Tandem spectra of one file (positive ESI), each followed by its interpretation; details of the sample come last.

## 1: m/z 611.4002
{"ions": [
  {"mz": 199.1806, "int": 47, "label": "C11H23N2O+"},
  {"mz": 213.1963, "int": 80, "label": "C12H25N2O+"},
  {"mz": 215.1757, "int": 22, "label": "C11H23N2O2+"},
  {"mz": 227.2119, "int": 72, "label": "C13H27N2O+"},
  {"mz": 241.2275, "int": 75, "label": "C14H29N2O+"},
  {"mz": 243.2066, "int": 25, "label": "C13H27N2O2+"},
  {"mz": 309.1813, "int": 19, "label": "C16H25N2O4+"},
  {"mz": 323.1967, "int": 33, "label": "C17H27N2O4+"},
  {"mz": 324.1920, "int": 46, "label": "C16H26N3O4+"},
  {"mz": 333.1814, "int": 21, "label": "C18H25N2O4+"},
  {"mz": 337.2122, "int": 39, "label": "C18H29N2O4+"},
  {"mz": 351.2279, "int": 31, "label": "C19H31N2O4+"},
  {"mz": 451.2920, "int": 32, "label": "C23H39N4O5+"},
  {"mz": 465.3066, "int": 38, "label": "C24H41N4O5+"},
  {"mz": 469.3039, "int": 19},
  {"mz": 479.3227, "int": 27, "label": "C25H43N4O5+"},
  {"mz": 593.3909, "int": 100, "label": "C31H53N4O7+"},
  {"mz": 594.3943, "int": 26}
]}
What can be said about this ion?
Tentative composition C31H55N4O8+. Another ion of the same compound would help confirm this. Eluted at 6.1 min.

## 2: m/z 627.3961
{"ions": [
  {"mz": 102.0914, "int": 26, "label": "C5H12NO+"},
  {"mz": 119.1179, "int": 30, "label": "C5H15N2O+"},
  {"mz": 211.1077, "int": 31, "label": "C10H15N2O3+"},
  {"mz": 215.1755, "int": 69, "label": "C11H23N2O2+"},
  {"mz": 229.1185, "int": 24, "label": "C10H17N2O4+"},
  {"mz": 229.1912, "int": 100, "label": "C12H25N2O2+"},
  {"mz": 243.2068, "int": 97, "label": "C13H27N2O2+"},
  {"mz": 257.2224, "int": 71, "label": "C14H29N2O2+"},
  {"mz": 322.1762, "int": 36, "label": "C16H24N3O4+"},
  {"mz": 325.1759, "int": 27, "label": "C16H25N2O5+"},
  {"mz": 339.1902, "int": 32, "label": "C17H27N2O5+"},
  {"mz": 340.1863, "int": 21, "label": "C16H26N3O5+"},
  {"mz": 353.2073, "int": 34, "label": "C18H29N2O5+"},
  {"mz": 353.2798, "int": 16, "label": "C20H37N2O3+"},
  {"mz": 367.2228, "int": 25, "label": "C19H31N2O5+"},
  {"mz": 485.2971, "int": 18, "label": "C23H41N4O7+"},
  {"mz": 609.3859, "int": 86, "label": "C31H53N4O8+"},
  {"mz": 610.3893, "int": 24}
]}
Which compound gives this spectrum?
Tentative composition C31H55N4O9+. Eluted at 6.1 min.

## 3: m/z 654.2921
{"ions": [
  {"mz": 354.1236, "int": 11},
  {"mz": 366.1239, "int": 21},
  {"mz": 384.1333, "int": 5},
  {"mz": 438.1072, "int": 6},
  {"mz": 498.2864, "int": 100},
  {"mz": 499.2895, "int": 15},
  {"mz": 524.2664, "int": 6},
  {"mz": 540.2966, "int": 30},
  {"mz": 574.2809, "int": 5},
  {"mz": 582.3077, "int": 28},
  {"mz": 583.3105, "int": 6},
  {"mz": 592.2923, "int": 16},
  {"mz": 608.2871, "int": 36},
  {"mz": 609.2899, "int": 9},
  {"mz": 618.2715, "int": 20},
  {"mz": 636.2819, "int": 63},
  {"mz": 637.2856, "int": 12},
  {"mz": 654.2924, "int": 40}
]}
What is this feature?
Neutral losses: H2O to 636.2819, 2 H2O to 618.2715, CH2O2 to 608.2871. Tentative formulas, best first: C35H43F2N3O5P+ (score 0.33, explains 100%); C36H43ClF2N3O4+ (score 0.33, explains 97%). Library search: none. Eluted at 6.1 min.

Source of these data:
Sample origin: Pedobacter sp. CF074
Acquired on: Q Exactive
Preparation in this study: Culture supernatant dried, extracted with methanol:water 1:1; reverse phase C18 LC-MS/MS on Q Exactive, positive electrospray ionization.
This injection: medium: R2A; method: C18 reverse phase, positive mode, Q Exactive; extract: methanol-water (1:1); strain: Pedobacter sp. CF074; material: culture supernatant
Title: Populus trees 153 microbial isolates
Tags: Populus tree, Plant-microbiome
Repository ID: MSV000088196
